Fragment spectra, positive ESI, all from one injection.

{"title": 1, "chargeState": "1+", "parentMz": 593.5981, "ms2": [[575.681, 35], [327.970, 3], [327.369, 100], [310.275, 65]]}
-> Ion formula C38H77N2O2+; adduct and structure open. A better scan would help confirm this. Some main peaks are unassigned, so the spectrum may be mixed. Retention time: 23.9 min.

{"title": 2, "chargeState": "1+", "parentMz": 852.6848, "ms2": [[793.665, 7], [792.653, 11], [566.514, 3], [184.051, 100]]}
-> Best ion formula, uncertain: C50H95NO7P+. A better scan would help confirm this. Retention time: 23.9 min.

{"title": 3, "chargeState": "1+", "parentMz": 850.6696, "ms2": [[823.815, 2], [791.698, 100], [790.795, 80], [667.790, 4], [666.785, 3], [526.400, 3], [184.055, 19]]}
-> Best ion formula, uncertain: C50H93NO7P+. A better scan would help confirm this. Retention time: 23.8 min.

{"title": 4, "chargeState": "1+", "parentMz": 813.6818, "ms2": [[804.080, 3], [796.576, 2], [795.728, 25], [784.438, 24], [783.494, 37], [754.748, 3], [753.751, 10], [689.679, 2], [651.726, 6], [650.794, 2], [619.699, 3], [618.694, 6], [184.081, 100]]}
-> Ion formula C47H94N2O6P+; adduct and structure open. A better scan would help confirm this. Retention time: 23.8 min.

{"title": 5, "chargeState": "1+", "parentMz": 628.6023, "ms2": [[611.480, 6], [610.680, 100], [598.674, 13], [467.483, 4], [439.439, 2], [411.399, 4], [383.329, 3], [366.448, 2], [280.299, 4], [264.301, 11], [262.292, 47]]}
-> Ion formula C42H78NO2+; adduct and structure open. A better scan would help confirm this. Some main peaks are unassigned, so the spectrum may be mixed. Retention time: 23.7 min.

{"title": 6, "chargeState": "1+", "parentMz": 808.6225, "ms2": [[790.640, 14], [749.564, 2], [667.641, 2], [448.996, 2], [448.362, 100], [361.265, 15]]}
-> Ion formula C47H87NO7P+; adduct and structure open. A better scan would help confirm this. Retention time: 24.1 min.

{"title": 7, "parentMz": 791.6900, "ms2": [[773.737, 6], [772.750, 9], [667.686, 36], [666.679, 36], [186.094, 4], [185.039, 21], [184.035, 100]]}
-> Best ion formula, uncertain: C45H94N2O6P+. What was isolated is the M+2 isotope of that ion. Retention time: 23.6 min.

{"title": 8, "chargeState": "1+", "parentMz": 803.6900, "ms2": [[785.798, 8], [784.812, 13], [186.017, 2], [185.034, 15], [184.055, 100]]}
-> Best ion formula, uncertain: C46H94N2O6P+. What was isolated is the M+2 isotope of that ion. Retention time: 23.9 min.

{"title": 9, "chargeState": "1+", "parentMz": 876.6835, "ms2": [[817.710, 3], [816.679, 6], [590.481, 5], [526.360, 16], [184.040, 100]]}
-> Probably PC O-44:6, C52H94NO7P, as [M+H]+. A better scan would help confirm this. (p = 0.75). Retention time: 23.7 min.

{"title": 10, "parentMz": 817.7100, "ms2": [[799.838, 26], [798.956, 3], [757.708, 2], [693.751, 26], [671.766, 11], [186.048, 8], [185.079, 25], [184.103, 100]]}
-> Best ion formula, uncertain: C47H98N2O6P+. A better scan would help confirm this. Retention time: 24.1 min.

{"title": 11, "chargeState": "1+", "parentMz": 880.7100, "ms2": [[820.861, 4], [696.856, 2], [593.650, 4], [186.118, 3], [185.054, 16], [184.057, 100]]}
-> Best ion formula, uncertain: C52H99NO7P+. A better scan would help confirm this. Retention time: 23.9 min.

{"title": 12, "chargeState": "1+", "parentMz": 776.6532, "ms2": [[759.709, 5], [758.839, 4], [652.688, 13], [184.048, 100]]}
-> Best ion formula, uncertain: C44H91NO7P+. Retention time: 23.9 min.

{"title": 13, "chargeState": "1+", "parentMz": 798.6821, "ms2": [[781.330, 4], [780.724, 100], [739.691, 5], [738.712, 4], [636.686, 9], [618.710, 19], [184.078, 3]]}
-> Best ion formula, uncertain: C47H92NO8+. A better scan would help confirm this. Some main peaks are unassigned, so the spectrum may be mixed. Retention time: 24.0 min.

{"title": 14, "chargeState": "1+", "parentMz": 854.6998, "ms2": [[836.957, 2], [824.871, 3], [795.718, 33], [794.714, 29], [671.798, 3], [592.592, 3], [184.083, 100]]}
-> Best ion formula, uncertain: C50H97NO7P+. A better scan would help confirm this. Retention time: 24.1 min.

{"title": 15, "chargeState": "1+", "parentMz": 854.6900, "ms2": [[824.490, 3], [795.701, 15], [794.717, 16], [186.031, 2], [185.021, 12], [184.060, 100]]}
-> A weak lead: PC O-42:4, C50H94NO7P, [M+H]+. What was isolated is the M+2 isotope of that ion. (p = 0.60). Retention time: 24.0 min.

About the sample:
Organism: Homo sapiens
Acquired on: LTQ Velos ETD
Study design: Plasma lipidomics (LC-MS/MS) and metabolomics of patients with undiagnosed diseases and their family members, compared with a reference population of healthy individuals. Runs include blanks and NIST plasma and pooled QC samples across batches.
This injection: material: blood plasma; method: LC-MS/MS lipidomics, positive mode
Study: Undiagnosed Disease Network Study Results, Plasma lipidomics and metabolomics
